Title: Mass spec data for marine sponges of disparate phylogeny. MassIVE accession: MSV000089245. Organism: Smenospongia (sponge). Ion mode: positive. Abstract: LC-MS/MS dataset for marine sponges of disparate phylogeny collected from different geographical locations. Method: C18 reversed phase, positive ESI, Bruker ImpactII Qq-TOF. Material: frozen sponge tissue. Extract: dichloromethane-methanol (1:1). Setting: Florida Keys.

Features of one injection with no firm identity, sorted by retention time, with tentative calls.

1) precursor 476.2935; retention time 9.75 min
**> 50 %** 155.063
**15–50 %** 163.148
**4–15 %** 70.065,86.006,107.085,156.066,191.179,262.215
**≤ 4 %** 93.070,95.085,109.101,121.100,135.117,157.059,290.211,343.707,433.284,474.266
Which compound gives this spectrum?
Low-mass fragments fit 163.148 C12H19+, 107.085 C8H11+, 70.065 C4H8N+. Candidate ion formulas, none certain: C26H42N3O3S+ (86% of fragment height). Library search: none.

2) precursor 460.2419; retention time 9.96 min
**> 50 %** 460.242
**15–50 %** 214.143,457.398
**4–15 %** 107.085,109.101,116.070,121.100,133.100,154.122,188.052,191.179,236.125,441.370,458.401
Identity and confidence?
Low-mass fragments fit 154.122 C9H16NO+, 133.100 C10H13+, 121.100 C9H13+, 116.070 C5H10NO2+, 109.101 C8H13+, 107.085 C8H11+. No confident formula. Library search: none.

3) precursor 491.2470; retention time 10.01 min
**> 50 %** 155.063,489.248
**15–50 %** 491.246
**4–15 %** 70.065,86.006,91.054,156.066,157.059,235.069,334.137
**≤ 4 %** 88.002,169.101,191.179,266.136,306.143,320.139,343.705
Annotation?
Low-mass fragments fit 91.054 C7H7+, 70.065 C4H8N+. No confident formula. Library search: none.

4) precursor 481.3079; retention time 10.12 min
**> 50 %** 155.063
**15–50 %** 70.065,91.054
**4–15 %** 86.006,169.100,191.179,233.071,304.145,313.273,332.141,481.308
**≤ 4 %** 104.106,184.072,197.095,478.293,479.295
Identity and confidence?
Low-mass fragments fit 169.100 C13H13+, 91.054 C7H7+, 70.065 C4H8N+. Candidate ion formulas, none certain: C26H45N2O4S+ (90% of fragment height). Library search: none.

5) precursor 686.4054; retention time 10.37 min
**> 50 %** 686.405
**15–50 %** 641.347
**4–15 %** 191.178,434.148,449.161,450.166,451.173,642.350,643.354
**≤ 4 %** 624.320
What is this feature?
Losses from the precursor: C2H7N to 641.347. Candidate ion formulas, none certain: C42H56NO7+ (77% of fragment height). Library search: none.

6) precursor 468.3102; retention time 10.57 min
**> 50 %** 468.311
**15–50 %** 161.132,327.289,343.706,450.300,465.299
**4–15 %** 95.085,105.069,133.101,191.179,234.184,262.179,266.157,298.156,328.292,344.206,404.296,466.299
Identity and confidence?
Composition C29H42NO4+; not identified further.

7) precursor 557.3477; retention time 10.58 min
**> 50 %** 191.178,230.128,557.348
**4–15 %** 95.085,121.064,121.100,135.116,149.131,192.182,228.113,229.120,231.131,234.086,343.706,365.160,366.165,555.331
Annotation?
Low-mass fragments fit 149.131 C11H17+, 135.116 C10H15+, 121.100 C9H13+, 95.085 C7H11+. No confident formula. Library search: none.

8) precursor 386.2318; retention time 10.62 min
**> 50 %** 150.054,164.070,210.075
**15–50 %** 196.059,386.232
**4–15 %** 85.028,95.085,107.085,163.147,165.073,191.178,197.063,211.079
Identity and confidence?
Best ion formula, uncertain: C23H32NO4+. (p = 0.61).
Peaks:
386.232: precursor
210.075: C10H12NO4+ loss of C13H20
196.059: C9H10NO4+ loss of C14H22
164.070: C9H10NO2+
163.147: C12H19+
150.054: C8H8NO2+
107.085: C8H11+
95.085: C7H11+
85.028: C4H5O2+
Chance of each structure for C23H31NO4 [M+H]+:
N-(3-methoxyphenyl)-2-(4-octoxyphenoxy)acetamide, CCCCCCCCOc1ccc(OCC(=O)Nc2cccc(OC)c2)cc1 (0.13)
Epicoccarine A, CCC=C(C)CC(C)CC(C)C(O)=C1C(=O)NC(Cc2ccc(O)cc2)C1=O (0.06)
none of these (0.81)

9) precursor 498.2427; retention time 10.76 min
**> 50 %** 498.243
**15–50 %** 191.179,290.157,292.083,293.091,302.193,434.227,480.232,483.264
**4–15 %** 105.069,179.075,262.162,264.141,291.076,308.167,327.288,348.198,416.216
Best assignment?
Losses from the precursor: H2O to 480.232, CH2O2 + H2O to 434.227. Low-mass fragments fit 105.069 C8H9+. No confident formula. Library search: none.

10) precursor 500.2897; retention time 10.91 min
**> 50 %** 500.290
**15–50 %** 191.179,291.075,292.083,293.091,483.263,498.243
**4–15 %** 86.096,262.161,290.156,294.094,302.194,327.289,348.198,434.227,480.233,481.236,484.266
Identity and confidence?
Losses from the precursor: NH3 to 483.263. Low-mass fragments fit 86.096 C5H12N+. No confident formula. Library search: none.

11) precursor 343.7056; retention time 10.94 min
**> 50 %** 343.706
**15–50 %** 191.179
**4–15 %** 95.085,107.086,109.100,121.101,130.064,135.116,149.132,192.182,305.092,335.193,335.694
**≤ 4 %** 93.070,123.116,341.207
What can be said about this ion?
Low-mass fragments fit 135.116 C10H15+, 130.064 C9H8N+, 123.116 C9H15+, 121.101 C9H13+, 109.100 C8H13+, 107.086 C8H11+, 95.085 C7H11+, 93.070 C7H9+. No confident formula. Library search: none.

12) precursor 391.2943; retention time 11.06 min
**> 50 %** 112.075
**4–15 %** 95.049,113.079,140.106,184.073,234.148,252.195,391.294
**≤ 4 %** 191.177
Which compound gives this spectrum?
Best ion formula, uncertain: C23H39N2O3+. (p = 0.73).
Peaks:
391.294: precursor
252.195: C15H26NO2+ loss of C8H13NO
234.148: C14H20NO2+ loss of C9H19NO
140.106: C8H14NO+
112.075: C6H10NO+
95.049: C6H7O+

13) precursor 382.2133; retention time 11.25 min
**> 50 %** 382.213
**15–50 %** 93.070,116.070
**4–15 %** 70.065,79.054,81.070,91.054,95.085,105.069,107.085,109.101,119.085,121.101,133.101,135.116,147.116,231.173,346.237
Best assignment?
Candidate ion formulas, none certain: C20H33NO4P+ (95% of fragment height). Assuming C20H33NO4P+: fragment formulas: 231.173 C16H23O+, 147.116 C11H15+, 135.116 C10H15+, 133.101 C10H13+, 121.101 C9H13+, 119.085 C9H11+, 109.101 C8H13+, 107.085 C8H11+, 105.069 C8H9+, 95.085 C7H11+, 93.070 C7H9+, 91.054 C7H7+, 81.070 C6H9+, 79.054 C6H7+, 70.065 C4H8N+. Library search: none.

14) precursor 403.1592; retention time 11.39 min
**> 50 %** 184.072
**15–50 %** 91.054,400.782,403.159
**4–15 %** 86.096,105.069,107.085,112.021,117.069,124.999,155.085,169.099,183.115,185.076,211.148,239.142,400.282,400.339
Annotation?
Low-mass fragments fit 155.085 C12H11+, 107.085 C8H11+, 91.054 C7H7+, 86.096 C5H12N+. No confident formula. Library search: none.

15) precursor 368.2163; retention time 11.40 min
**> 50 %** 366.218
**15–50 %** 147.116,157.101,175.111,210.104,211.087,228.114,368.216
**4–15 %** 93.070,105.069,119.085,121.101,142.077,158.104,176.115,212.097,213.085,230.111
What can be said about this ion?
Low-mass fragments fit 157.101 C12H13+, 147.116 C11H15+, 121.101 C9H13+, 119.085 C9H11+, 105.069 C8H9+, 93.070 C7H9+. No confident formula. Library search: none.

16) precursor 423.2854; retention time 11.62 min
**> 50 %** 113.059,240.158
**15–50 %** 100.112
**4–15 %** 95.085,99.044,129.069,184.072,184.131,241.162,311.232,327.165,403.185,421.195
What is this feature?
Low-mass fragments fit 100.112 C6H14N+. Candidate ion formulas, none certain: C23H39N2O5+ (74% of fragment height). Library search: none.

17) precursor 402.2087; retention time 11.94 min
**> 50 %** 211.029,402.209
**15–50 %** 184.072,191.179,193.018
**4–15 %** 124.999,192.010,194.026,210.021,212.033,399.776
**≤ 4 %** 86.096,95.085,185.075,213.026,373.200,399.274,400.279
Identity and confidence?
Low-mass fragments fit 95.085 C7H11+, 86.096 C5H12N+. No confident formula. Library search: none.

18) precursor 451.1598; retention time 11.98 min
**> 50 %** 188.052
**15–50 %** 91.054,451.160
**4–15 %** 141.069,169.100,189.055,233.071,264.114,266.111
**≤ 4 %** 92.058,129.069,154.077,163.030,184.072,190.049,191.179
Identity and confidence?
Low-mass fragments fit 169.100 C13H13+, 141.069 C11H9+, 91.054 C7H7+. No confident formula. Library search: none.

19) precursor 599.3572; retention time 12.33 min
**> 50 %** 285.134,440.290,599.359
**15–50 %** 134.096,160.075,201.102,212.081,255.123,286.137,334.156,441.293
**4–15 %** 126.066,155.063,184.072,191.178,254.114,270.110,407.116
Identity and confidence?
Low-mass fragments fit 134.096 C9H12N+. No confident formula. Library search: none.

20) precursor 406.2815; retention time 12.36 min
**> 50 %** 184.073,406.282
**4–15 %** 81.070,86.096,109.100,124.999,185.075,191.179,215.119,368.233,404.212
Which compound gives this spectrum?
Low-mass fragments fit 109.100 C8H13+, 86.096 C5H12N+, 81.070 C6H9+. No confident formula. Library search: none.

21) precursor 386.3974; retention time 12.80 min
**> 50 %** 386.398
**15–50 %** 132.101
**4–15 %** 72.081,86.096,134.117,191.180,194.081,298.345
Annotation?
Best ion formula, uncertain: C24H52NO2+. This scan alone may not settle the call. (p = 0.65).
Peaks:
386.398: precursor
298.345: C20H44N+ loss of C4H8O2
134.117: C6H16NO2+
132.101: C6H14NO2+
86.096: C5H12N+
72.081: C4H10N+

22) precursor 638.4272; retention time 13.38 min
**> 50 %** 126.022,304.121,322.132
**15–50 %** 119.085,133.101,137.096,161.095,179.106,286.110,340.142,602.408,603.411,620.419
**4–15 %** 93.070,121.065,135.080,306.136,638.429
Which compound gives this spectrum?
Low-mass fragments fit 137.096 C9H13O+, 135.080 C9H11O+, 133.101 C10H13+, 121.065 C8H9O+, 119.085 C9H11+, 93.070 C7H9+. No confident formula. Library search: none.

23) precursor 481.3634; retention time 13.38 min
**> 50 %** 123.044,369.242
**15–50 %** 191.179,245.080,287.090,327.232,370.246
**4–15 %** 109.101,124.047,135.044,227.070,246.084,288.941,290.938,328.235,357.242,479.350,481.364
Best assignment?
Low-mass fragments fit 123.044 C7H7O2+, 109.101 C8H13+. No confident formula. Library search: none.

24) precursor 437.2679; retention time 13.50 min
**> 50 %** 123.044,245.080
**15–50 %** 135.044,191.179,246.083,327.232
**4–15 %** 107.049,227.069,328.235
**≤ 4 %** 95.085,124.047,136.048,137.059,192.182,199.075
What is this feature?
Best ion formula, uncertain: C28H37O4+. (p = 0.51).
Peaks:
327.232: C22H31O2+ loss of C6H6O2
245.080: C14H13O4+ loss of C14H24
227.069: C14H11O3+
135.044: C8H7O2+
123.044: C7H7O2+
107.049: C7H7O+

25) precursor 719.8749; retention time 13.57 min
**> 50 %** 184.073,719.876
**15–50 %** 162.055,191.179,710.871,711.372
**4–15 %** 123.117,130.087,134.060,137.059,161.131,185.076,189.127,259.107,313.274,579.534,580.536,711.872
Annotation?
Low-mass fragments fit 161.131 C12H17+, 130.087 C6H12NO2+, 123.117 C9H15+. No confident formula. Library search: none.
